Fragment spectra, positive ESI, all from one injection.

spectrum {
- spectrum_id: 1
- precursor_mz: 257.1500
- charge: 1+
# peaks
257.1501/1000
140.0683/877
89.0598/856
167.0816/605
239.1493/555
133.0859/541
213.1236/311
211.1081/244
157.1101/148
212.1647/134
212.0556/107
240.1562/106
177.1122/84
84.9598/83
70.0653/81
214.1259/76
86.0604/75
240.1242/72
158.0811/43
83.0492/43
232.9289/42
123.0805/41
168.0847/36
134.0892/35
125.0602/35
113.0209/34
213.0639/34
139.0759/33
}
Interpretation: Best ion formula, uncertain: C15H22NaO2+. Another ion of the same compound would help confirm this. tR 0.6 min.

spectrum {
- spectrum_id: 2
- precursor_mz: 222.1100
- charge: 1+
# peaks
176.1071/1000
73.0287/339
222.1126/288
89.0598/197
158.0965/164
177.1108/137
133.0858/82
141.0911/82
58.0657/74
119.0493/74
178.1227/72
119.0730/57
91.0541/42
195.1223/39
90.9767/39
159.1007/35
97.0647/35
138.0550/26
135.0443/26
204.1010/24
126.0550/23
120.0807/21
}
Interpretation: Ion C12H16NO3+, likely [M+H]+ of C12H15NO3; structure open. Confidence 0.83. tR 0.7 min.
Peak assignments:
222.1126 precursor
178.1227 C11H16NO+ (CO2 lost)
176.1071 C11H14NO+ (CH2O2 lost)
158.0965 C11H12N+ (CH2O2 + H2O lost)
141.0911 C8H13O2+ (C4H3NO lost)
119.0493 C8H7O+
91.0541 C7H7+
73.0287 C3H5O2+
58.0657 C3H8N+

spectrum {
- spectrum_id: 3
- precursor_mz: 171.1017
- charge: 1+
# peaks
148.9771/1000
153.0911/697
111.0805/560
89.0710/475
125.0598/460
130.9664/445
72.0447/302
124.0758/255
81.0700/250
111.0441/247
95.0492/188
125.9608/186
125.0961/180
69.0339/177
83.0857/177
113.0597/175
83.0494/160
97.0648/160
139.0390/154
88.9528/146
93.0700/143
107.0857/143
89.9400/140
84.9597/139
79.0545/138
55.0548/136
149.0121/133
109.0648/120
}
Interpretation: Ion C9H15O3+, likely [M+H]+ of C9H14O3; structure open. Confidence 0.98. tR 0.7 min.
Peak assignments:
153.0911 C9H13O2+ (H2O lost)
125.0961 C8H13O+ (CH2O2 lost)
125.0598 C7H9O2+ (C2H6O lost)
113.0597 C6H9O2+ (C3H6O lost)
111.0805 C7H11O+ (C2H4O2 lost)
111.0441 C6H7O2+ (C3H8O lost)
109.0648 C7H9O+ (C2H6O2 lost)
107.0857 C8H11+ (CH2O2 + H2O lost)
97.0648 C6H9O+ (C3H6O2 lost)
95.0492 C6H7O+ (C3H8O2 lost)
93.0700 C7H9+ (C2H6O3 lost)
83.0857 C6H11+ (C3H4O3 lost)
83.0494 C5H7O+ (C4H8O2 lost)
81.0700 C6H9+ (C3H6O3 lost)
79.0545 C6H7+ (C3H8O3 lost)
69.0339 C4H5O+
55.0548 C4H7+

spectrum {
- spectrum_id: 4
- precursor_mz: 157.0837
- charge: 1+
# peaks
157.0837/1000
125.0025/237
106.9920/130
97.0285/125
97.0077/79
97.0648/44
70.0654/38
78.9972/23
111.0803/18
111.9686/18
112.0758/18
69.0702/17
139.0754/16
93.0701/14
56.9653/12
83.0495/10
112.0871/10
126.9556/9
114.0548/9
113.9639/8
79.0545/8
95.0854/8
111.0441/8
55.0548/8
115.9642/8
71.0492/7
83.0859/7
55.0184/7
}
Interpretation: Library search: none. No confident formula. tR 0.7 min.

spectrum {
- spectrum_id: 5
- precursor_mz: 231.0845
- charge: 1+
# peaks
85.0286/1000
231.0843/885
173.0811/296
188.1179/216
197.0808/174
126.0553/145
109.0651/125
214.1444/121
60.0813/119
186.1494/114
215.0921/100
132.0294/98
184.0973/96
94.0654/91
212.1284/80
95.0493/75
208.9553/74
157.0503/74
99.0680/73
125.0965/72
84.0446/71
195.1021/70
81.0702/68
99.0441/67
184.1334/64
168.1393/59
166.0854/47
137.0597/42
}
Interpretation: Ion C8H16NaO6+, likely [M+Na]+ of C8H16O6; structure open. This scan alone may not settle the call. Confidence 0.73. tR 0.7 min.
Peak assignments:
231.0843 precursor
173.0811 C8H13O4+ (H3NaO2 lost)
157.0503 C7H9O4+ (CH7NaO2 lost)
137.0597 C8H9O2+ (H7NaO4 lost)
109.0651 C7H9O+
99.0441 C5H7O2+
95.0493 C6H7O+
85.0286 C4H5O2+
81.0702 C6H9+

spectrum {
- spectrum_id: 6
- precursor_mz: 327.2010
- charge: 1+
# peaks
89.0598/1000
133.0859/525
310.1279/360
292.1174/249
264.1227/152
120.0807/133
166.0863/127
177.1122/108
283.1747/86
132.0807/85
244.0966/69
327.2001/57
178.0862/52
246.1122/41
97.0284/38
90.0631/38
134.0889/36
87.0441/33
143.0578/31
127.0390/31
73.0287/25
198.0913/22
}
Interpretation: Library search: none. No confident formula. Low-mass fragments fit 132.0807 C9H10N+, 120.0807 C8H10N+, 89.0598 C4H9O2+. tR 0.7 min.

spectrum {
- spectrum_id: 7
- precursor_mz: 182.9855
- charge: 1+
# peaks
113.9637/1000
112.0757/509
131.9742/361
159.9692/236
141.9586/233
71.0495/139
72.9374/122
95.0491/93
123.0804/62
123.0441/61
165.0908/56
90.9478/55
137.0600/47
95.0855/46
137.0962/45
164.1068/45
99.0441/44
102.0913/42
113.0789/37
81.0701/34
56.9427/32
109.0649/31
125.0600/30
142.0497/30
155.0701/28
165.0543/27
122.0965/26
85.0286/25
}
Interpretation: Likely iron adduct ion: FeC5H7N2O2+. This scan alone may not settle the call. Confidence 0.92. tR 0.7 min.

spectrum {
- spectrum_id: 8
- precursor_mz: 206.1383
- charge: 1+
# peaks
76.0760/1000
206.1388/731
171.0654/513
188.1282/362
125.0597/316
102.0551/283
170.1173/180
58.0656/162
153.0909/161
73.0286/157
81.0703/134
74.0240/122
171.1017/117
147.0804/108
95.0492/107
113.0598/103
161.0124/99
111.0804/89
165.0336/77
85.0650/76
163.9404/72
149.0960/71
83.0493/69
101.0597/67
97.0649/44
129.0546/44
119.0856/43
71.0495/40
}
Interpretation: Likely Dexpanthenol, CC(C)(CO)C(O)C(=O)NCCCO or a close isomer (C9H19NO4, [M+H]+). Confidence 0.74. tR 0.7 min.
Chance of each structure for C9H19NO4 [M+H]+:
0.35 Dexpanthenol, CC(C)(CO)C(O)C(=O)NCCCO
0.03 CC(C)(CO)C(O)C(=O)OCCCN (in silico)
0.62 none of these
Peak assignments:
206.1388 precursor
188.1282 C9H18NO3+ (H2O lost)
171.1017 C9H15O3+ (H2O + NH3 lost)
170.1173 C9H16NO2+ (2 H2O lost)
153.0909 C9H13O2+ (2 H2O + NH3 lost)
129.0546 C6H9O3+ (C3H11NO lost)
125.0597 C7H9O2+ (C2H11NO2 lost)
113.0598 C6H9O2+ (C3H11NO2 lost)
111.0804 C7H11O+ (C2H9NO3 lost)
102.0551 C4H8NO2+
101.0597 C5H9O2+
97.0649 C6H9O+
95.0492 C6H7O+
85.0650 C5H9O+
83.0493 C5H7O+
81.0703 C6H9+
76.0760 C3H10NO+
74.0240 C2H4NO2+
73.0286 C3H5O2+
58.0656 C3H8N+

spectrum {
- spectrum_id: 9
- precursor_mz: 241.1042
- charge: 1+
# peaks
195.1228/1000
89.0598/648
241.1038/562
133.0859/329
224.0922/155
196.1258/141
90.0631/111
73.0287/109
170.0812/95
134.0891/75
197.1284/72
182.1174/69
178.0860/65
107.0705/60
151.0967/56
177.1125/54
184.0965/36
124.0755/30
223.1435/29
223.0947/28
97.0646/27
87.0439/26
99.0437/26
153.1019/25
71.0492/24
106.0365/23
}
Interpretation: Best ion formula, uncertain: C10H18NaO5+. tR 0.7 min.

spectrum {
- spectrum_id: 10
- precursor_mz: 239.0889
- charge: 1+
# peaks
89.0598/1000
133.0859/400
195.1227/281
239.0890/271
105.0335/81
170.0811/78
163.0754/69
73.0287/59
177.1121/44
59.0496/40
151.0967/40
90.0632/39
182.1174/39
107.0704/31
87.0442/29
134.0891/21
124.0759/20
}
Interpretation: Best ion formula, uncertain: C10H16NaO5+. This scan alone may not settle the call. Confidence 0.76. tR 0.7 min.
Peak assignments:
239.0890 precursor
163.0754 C10H11O2+ (H5NaO3 lost)
133.0859 C6H13O3+
105.0335 C7H5O+
89.0598 C4H9O2+
73.0287 C3H5O2+
59.0496 C3H7O+

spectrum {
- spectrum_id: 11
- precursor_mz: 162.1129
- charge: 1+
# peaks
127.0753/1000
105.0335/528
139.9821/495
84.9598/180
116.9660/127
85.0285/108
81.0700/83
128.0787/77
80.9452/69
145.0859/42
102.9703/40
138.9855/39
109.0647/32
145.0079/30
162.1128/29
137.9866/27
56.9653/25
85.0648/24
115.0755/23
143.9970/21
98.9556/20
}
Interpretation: Ion C7H16NO3+, likely [M+NH4]+ of C7H12O3; structure open. Some main peaks are unassigned, so the spectrum may be mixed. tR 0.7 min.

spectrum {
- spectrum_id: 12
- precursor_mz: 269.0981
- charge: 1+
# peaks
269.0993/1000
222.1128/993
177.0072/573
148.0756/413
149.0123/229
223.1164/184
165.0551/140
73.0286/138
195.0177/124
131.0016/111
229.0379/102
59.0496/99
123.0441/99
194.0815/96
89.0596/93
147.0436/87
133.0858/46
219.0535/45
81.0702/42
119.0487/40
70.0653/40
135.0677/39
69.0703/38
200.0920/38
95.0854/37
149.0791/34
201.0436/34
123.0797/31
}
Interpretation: Likely calcium adduct ion: CaC11H21N2OS+. Confidence 0.53. tR 0.7 min.

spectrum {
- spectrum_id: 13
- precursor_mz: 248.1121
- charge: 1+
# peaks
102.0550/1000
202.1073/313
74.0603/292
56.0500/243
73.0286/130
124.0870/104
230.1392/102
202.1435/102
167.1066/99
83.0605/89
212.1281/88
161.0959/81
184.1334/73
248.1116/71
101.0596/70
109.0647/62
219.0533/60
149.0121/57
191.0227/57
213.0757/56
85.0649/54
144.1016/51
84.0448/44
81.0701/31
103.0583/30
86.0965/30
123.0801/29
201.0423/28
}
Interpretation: Best ion formula, uncertain: C10H18NO6+. Class: Carboxylic acids and derivatives. Confidence 0.69. tR 0.6 min.
Peak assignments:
248.1116 precursor
213.0757 C10H13O5+ (H2O + NH3 lost)
202.1073 C9H16NO4+ (CH2O2 lost)
144.1016 C7H14NO2+
109.0647 C7H9O+
102.0550 C4H8NO2+
101.0596 C5H9O2+
85.0649 C5H9O+
84.0448 C4H6NO+
74.0603 C3H8NO+
73.0286 C3H5O2+
56.0500 C3H6N+

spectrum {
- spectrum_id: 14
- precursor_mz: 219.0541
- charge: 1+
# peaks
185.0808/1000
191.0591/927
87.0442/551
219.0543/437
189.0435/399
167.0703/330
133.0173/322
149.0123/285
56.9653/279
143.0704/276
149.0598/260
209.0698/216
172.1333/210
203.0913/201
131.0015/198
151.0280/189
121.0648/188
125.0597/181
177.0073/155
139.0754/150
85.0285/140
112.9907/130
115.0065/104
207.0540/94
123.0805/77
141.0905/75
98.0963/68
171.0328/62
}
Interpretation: Likely calcium adduct ion: CaC7H15O5+. This scan alone may not settle the call. Confidence 0.95. tR 0.7 min.

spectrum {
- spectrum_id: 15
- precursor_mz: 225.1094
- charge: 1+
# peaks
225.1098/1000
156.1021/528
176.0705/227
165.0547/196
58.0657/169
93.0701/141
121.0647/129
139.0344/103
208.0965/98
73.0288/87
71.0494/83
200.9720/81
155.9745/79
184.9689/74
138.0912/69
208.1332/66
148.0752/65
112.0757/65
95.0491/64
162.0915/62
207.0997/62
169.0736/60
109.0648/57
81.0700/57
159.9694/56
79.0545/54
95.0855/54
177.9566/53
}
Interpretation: Best ion formula, uncertain: C10H18NaO4+. This scan alone may not settle the call. tR 0.7 min.

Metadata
Species: Homo sapiens
Acquired on: Q Exactive
Run details: method: C18 reverse phase, positive ESI, Q Exactive; extract: ethanol-water (9:1); time: day 2
